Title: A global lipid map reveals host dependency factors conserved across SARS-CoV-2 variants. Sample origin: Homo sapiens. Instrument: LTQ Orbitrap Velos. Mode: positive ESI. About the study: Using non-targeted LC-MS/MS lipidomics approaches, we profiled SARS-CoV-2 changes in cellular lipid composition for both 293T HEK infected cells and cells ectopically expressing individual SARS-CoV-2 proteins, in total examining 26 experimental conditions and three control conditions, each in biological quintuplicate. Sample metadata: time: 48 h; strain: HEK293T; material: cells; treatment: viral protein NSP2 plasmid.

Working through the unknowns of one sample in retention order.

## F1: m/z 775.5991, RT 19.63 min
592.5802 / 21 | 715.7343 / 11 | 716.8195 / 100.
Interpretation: Ion formula probably C42H84N2O8P+. Some main peaks are unassigned, so the spectrum may be mixed.

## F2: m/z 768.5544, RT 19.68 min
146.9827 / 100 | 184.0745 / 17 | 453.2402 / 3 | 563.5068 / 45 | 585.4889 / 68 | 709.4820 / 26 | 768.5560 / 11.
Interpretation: Precursor loses C3H9N to 709.4820. C41H80NNaO8P+; most likely C41H80NO8P as [M+Na]+. No structure assigned.

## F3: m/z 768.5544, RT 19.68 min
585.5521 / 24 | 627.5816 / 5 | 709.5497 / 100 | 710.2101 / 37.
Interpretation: Ion formula probably C41H80NNaO8P+. A better scan would help confirm this.

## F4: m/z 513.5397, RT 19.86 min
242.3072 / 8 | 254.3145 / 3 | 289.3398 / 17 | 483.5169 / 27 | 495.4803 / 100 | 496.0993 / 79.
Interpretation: Reads as inorganic or metal-containing ion. A better scan would help confirm this.

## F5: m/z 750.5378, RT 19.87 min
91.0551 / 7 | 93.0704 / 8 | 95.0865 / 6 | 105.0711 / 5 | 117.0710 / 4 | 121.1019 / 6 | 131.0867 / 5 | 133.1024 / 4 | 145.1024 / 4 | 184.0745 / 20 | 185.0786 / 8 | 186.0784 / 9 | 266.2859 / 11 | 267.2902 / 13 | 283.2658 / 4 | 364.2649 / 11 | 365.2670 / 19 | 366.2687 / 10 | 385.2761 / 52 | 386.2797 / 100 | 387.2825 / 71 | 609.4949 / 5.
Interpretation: Low-mass fragments fit 121.1019 C9H13+, 95.0865 C7H11+, 93.0704 C7H9+, 91.0551 C7H7+. Formula: undetermined. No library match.

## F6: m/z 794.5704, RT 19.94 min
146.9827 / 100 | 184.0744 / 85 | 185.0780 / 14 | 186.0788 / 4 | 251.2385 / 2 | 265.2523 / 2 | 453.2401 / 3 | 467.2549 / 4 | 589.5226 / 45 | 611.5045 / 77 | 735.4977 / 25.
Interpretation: Precursor loses C3H9N to 735.4977. Fragment formulas: 589.5226 C38H69O4+, 146.9827 C2H5NaO4P+. Ion formula probably C43H82NNaO8P+.

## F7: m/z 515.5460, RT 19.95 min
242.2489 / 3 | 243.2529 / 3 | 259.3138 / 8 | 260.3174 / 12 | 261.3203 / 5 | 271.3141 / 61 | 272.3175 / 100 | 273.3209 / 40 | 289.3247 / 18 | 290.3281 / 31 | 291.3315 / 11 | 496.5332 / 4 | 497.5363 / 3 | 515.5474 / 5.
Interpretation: Reads as inorganic or metal-containing ion. A better scan would help confirm this.

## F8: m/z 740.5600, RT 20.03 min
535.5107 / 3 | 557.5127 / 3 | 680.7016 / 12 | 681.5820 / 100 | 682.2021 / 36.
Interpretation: Ion formula probably C40H80NNaO7P+. A better scan would help confirm this.

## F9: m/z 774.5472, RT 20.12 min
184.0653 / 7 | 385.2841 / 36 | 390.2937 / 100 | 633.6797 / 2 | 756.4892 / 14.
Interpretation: Ion formula probably C45H77NO7P+. A better scan would help confirm this.

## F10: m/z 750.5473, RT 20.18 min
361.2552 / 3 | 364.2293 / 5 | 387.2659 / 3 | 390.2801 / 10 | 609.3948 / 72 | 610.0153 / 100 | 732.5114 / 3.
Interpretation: Ion formula probably C43H77NO7P+. Some main peaks are unassigned, so the spectrum may be mixed.

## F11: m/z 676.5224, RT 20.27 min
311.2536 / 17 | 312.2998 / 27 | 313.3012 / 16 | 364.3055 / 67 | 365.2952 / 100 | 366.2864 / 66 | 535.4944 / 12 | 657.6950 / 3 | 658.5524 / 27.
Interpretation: Ion formula probably C37H73NO7P+. What was isolated is the M+2 isotope of that ion.

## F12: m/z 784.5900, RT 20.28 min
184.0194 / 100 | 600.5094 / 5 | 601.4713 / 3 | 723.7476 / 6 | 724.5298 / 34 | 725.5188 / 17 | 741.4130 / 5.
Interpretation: Ion formula probably C44H83NO8P+. Some main peaks are unassigned, so the spectrum may be mixed.

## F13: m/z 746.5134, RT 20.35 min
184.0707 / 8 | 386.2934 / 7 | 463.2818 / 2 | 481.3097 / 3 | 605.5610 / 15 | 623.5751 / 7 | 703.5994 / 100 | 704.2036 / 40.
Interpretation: Ion formula probably C41H74NNaO7P+. A better scan would help confirm this. Some main peaks are unassigned, so the spectrum may be mixed.

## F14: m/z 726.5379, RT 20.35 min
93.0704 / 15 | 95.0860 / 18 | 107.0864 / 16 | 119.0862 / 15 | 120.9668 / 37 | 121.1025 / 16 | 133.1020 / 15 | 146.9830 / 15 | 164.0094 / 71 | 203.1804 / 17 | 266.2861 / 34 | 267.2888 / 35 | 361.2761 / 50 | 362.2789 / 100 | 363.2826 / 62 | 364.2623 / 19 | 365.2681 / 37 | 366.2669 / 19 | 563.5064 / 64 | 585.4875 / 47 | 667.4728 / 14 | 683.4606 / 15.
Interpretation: Ion formula probably C41H75NO7P+. What was isolated is the M+2 isotope of that ion.

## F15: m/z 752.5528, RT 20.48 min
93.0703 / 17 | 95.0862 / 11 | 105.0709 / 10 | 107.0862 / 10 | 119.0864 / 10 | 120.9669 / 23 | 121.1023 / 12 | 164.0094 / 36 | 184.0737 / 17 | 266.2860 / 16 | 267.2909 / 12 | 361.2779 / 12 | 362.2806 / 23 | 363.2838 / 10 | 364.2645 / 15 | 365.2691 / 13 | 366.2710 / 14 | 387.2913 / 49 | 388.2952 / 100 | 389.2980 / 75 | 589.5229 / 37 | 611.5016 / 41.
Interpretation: Low-mass fragments fit 121.1023 C9H13+, 119.0864 C9H11+, 107.0862 C8H11+, 105.0709 C8H9+, 95.0862 C7H11+, 93.0703 C7H9+. Formula: undetermined. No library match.

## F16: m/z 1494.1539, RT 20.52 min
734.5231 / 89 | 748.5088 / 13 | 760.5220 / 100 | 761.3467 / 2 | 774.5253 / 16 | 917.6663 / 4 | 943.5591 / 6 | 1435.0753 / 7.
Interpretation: Ion formula probably C80H164N2NaO16P2+. Another ion of the same compound would help confirm this. Some main peaks are unassigned, so the spectrum may be mixed.

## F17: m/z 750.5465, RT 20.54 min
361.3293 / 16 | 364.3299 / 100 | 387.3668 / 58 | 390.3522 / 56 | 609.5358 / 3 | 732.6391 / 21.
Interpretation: Ion formula probably C43H77NO7P+. A better scan would help confirm this. Some main peaks are unassigned, so the spectrum may be mixed.

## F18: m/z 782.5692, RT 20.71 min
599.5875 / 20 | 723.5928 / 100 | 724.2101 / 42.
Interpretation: Ion formula probably C42H82NNaO8P+. A better scan would help confirm this.

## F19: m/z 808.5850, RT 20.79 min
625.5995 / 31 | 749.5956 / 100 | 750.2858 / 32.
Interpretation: Ion formula C44H84NNaO8P+; adduct and structure open. A better scan would help confirm this.

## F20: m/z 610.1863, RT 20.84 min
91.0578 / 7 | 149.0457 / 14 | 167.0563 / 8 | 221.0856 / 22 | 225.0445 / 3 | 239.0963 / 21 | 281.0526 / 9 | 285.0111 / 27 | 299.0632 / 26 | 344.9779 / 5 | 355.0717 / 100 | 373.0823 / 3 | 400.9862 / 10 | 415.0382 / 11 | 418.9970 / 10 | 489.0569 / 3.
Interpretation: Reads as siloxane background ion.

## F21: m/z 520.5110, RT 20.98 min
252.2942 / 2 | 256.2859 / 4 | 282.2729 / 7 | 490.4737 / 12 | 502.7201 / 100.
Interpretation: Ion formula C34H66NO2+; adduct and structure open. A better scan would help confirm this. Some main peaks are unassigned, so the spectrum may be mixed.

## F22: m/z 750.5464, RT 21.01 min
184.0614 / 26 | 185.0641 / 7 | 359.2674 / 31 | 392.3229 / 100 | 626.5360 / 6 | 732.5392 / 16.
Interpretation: Ion formula probably C43H77NO7P+. A better scan would help confirm this.
